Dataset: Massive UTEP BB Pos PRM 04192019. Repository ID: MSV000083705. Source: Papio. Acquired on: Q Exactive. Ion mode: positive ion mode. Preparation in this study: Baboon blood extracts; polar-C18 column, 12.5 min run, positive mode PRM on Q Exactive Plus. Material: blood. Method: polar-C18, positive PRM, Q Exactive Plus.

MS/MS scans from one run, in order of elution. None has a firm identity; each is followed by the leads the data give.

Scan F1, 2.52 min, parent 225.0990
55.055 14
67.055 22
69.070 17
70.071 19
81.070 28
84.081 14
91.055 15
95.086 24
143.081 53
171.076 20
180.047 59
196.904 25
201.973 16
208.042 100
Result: Precursor loses C2H8NO4P to 84.081. Low-mass fragments fit 95.086 C7H11+, 91.055 C7H7+, 84.081 C5H10N+, 81.070 C6H9+, 69.070 C5H9+, 67.055 C5H7+, 55.055 C4H7+.

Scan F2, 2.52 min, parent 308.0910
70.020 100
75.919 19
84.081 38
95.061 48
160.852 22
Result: Low-mass fragments fit 95.061 C5H7N2+, 84.081 C5H10N+. Commonly read as 84.081 (lysine or pipecolate immonium), though other structures fit.

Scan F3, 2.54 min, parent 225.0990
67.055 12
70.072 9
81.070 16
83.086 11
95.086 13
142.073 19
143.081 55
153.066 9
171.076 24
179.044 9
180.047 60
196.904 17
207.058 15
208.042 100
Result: Low-mass fragments fit 95.086 C7H11+, 83.086 C6H11+, 81.070 C6H9+, 67.055 C5H7+.

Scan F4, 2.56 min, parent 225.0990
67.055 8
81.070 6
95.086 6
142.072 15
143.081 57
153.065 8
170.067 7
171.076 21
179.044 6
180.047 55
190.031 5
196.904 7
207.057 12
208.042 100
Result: Low-mass fragments fit 95.086 C7H11+, 81.070 C6H9+, 67.055 C5H7+.

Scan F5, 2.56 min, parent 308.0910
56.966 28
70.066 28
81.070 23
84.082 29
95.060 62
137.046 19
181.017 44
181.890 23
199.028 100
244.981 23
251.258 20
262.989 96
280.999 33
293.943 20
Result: Low-mass fragments fit 84.082 C5H10N+, 81.070 C6H9+, 70.066 C4H8N+. Commonly read as 84.082 (lysine or pipecolate immonium), 70.066 (proline immonium), though other structures fit.

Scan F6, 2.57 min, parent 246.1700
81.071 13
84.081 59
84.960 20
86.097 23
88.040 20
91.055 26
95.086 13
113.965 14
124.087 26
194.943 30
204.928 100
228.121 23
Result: Tentative composition C12H24NO4+.

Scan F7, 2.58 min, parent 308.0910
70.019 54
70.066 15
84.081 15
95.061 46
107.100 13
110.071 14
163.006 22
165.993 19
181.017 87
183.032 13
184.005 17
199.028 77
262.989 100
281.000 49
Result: Reads as metal adduct ion.

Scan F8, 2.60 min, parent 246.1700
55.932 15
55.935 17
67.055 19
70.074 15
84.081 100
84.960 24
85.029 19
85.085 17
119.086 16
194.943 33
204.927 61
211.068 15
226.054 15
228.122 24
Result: Tentative composition C12H24NO4+.
